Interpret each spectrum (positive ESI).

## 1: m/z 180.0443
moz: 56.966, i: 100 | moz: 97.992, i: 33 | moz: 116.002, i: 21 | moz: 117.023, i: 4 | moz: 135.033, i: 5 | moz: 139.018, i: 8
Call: Reads as calcium adduct ion (CaC6H10N3O+). Retention time: 10.4 min. CE 35.

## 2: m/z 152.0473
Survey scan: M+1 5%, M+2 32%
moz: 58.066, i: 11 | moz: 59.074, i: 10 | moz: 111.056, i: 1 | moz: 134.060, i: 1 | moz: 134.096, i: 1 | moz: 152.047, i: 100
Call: Tentatively Caprolactam, OC1=NCCCCC1 (C6H11NO, [M+K]+). This ion alone may not settle the call. Retention time: 10.3 min. CE 35.
Peak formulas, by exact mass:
- 58.066 C3H8N+ (C3H3KO lost)
- 152.047 C6H11KNO+ precursor

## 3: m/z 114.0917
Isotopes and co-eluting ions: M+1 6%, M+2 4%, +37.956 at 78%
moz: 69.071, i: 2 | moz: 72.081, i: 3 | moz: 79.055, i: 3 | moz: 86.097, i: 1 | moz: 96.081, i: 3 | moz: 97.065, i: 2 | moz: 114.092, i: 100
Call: [M+H]+ of C6H11NO, probably Caprolactam, OC1=NCCCCC1. Retention time: 10.9 min. CE 35.
Peak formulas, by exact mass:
- 69.071 C5H9+ (CH3NO lost)
- 72.081 C4H10N+ (C2H2O lost)
- 79.055 C6H7+ (H2O + NH3 lost)
- 86.097 C5H12N+ (CO lost)
- 96.081 C6H10N+ (H2O lost)
- 97.065 C6H9O+ (NH3 lost)
- 114.092 C6H12NO+ precursor
Ranked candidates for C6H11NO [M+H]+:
- Caprolactam, OC1=NCCCCC1 71%
- not listed 29%

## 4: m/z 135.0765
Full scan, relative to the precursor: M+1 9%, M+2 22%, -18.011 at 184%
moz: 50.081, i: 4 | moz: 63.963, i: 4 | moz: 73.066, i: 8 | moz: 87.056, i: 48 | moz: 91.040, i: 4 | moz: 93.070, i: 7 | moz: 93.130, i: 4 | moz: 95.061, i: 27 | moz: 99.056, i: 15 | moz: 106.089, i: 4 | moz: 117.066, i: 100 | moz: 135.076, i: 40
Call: Ion C4H11N2O3+, likely [M+H]+ of C4H10N2O3; structure open. Retention time: 10.3 min. CE 35.
Peak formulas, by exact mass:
- 87.056 C3H7N2O+ (CH4O2 lost)
- 91.040 C3H7O3+ (CH4N2 lost)
- 99.056 C4H7N2O+ (2 H2O lost)
- 117.066 C4H9N2O2+ (H2O lost)
- 135.076 C4H11N2O3+ precursor

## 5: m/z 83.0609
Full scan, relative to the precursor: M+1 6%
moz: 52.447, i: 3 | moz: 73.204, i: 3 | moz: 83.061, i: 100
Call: Best ion formula, uncertain: C4H7N2+. This ion alone may not settle the call. Retention time: 10.7 min. CE 35.

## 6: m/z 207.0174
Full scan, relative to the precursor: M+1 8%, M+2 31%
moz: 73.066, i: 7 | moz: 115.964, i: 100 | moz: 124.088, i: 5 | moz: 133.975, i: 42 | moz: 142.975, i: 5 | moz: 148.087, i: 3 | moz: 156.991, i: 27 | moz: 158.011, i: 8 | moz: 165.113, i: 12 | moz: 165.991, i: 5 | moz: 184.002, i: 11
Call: Reads as inorganic or metal-containing ion. Retention time: 10.4 min. CE 35.

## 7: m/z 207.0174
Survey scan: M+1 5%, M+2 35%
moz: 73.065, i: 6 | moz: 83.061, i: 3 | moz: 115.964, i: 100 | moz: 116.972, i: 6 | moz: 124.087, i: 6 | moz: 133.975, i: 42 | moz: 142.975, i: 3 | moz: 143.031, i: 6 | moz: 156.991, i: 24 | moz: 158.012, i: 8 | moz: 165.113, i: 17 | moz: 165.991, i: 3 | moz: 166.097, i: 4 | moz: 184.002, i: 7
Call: Reads as inorganic or metal-containing ion. Retention time: 10.8 min. CE 35.

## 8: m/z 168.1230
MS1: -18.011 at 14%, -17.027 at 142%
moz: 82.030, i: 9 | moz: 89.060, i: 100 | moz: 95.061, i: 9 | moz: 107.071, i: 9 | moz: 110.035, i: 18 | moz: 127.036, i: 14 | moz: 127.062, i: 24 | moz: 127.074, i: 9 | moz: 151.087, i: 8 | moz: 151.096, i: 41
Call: [M+NH4]+ of C6H14O4; a weak lead is Triethylene glycol, OCCOCCOCCO or something close to it. Likely class: Organooxygen compounds. Retention time: 10.4 min. CE 35.
Peak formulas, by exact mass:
- 89.060 C4H9O2+ (C2H9NO2 lost)
- 107.071 C4H11O3+ (C2H7NO lost)
- 151.096 C6H15O4+ (NH3 lost)
Ranked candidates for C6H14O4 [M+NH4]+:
- Triethylene glycol, OCCOCCOCCO 50%
- not listed 50%

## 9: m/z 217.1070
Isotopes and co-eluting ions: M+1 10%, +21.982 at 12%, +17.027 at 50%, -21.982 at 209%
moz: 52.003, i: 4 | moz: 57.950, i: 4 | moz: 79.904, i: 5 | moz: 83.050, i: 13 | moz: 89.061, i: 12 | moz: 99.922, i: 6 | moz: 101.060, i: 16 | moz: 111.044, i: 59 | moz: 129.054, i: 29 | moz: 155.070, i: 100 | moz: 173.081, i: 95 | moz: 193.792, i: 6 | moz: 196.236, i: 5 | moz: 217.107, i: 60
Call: Tentatively Lactone G (AA-DEG), O=C1CCCCC(=O)OCCOCCO1 (C10H16O5, [M+H]+). Retention time: 10.2 min. CE 35.
Peak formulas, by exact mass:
- 83.050 C5H7O+ (C5H10O4 lost)
- 89.061 C4H9O2+ (C6H8O3 lost)
- 101.060 C5H9O2+ (C5H8O3 lost)
- 111.044 C6H7O2+ (C4H10O3 lost)
- 129.054 C6H9O3+ (C4H8O2 lost)
- 155.070 C8H11O3+ (C2H6O2 lost)
- 173.081 C8H13O4+ (C2H4O lost)
- 217.107 C10H17O5+ precursor
Ranked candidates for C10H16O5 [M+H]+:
- Lactone G (AA-DEG), O=C1CCCCC(=O)OCCOCCO1 61%
- not listed 39%

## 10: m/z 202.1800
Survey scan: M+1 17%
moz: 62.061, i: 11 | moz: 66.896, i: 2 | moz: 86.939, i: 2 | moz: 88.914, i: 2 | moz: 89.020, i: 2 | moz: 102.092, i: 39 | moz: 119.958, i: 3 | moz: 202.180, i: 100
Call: [M+H]+ of C11H23NO2, probably 4-Hydroxy-1-(2-hydroxyethyl)-2,2,6,6-tetramethylpiperidine, CC1(C)CC(O)CC(C)(C)N1CCO. Retention time: 10.8 min. CE 35.
Peak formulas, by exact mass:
- 62.061 C2H8NO+ (C9H16O lost)
- 102.092 C5H12NO+ (C6H12O lost)
- 202.180 C11H24NO2+ precursor
Ranked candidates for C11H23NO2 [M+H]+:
- 4-Hydroxy-1-(2-hydroxyethyl)-2,2,6,6-tetramethylpiperidine, CC1(C)CC(O)CC(C)(C)N1CCO 75%
- not listed 25%

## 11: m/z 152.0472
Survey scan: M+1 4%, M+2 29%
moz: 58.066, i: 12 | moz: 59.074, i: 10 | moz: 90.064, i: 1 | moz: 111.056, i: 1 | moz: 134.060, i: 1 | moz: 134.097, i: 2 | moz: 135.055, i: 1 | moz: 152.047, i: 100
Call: Tentatively Caprolactam, OC1=NCCCCC1 (C6H11NO, [M+K]+). This ion alone may not settle the call. Retention time: 10.8 min. CE 35.
Peak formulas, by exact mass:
- 58.066 C3H8N+ (C3H3KO lost)
- 152.047 C6H11KNO+ precursor

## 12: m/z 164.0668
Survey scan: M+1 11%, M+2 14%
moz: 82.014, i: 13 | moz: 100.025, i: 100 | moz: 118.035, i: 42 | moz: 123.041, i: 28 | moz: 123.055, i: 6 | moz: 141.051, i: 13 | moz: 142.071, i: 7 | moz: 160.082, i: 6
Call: Reads as magnesium adduct ion (MgC6H10N3O+). Retention time: 10.4 min. CE 35.

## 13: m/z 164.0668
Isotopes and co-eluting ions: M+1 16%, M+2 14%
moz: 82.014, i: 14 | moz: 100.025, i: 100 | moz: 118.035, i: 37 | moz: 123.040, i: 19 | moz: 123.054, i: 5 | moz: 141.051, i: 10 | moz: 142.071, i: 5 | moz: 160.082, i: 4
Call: Reads as magnesium adduct ion (MgC6H10N3O+). Retention time: 10.8 min. CE 35.

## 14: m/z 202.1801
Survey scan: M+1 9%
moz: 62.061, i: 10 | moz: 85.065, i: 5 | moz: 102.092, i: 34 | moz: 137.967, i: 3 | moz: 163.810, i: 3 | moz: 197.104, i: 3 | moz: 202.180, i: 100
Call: [M+H]+ of C11H23NO2; a weak lead is 4-Hydroxy-1-(2-hydroxyethyl)-2,2,6,6-tetramethylpiperidine, CC1(C)CC(O)CC(C)(C)N1CCO or something close to it. Retention time: 10.4 min. CE 35.
Peak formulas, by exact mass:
- 62.061 C2H8NO+ (C9H16O lost)
- 85.065 C5H9O+ (C6H15NO lost)
- 102.092 C5H12NO+ (C6H12O lost)
- 202.180 C11H24NO2+ precursor
Ranked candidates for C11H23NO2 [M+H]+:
- 4-Hydroxy-1-(2-hydroxyethyl)-2,2,6,6-tetramethylpiperidine, CC1(C)CC(O)CC(C)(C)N1CCO 38%
- 1-(2-hydroxyethyl)-2,2,5,6-tetramethylpiperidin-4-ol, CC1C(O)CC(C)(C)N(CCO)C1C 4%
- 1-(2-hydroxyethyl)-2,2,5,5-tetramethylpiperidin-4-ol, CC1(C)CN(CCO)C(C)(C)CC1O 4%
- not listed 54%

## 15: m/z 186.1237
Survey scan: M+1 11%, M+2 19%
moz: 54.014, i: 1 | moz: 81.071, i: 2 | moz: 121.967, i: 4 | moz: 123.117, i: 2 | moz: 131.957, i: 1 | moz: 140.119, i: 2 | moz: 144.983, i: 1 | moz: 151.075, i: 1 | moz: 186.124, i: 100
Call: Best ion formula, uncertain: C8H16N3O2+. This ion alone may not settle the call. Retention time: 10.2 min. CE 35.

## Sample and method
This injection: a blank or control run
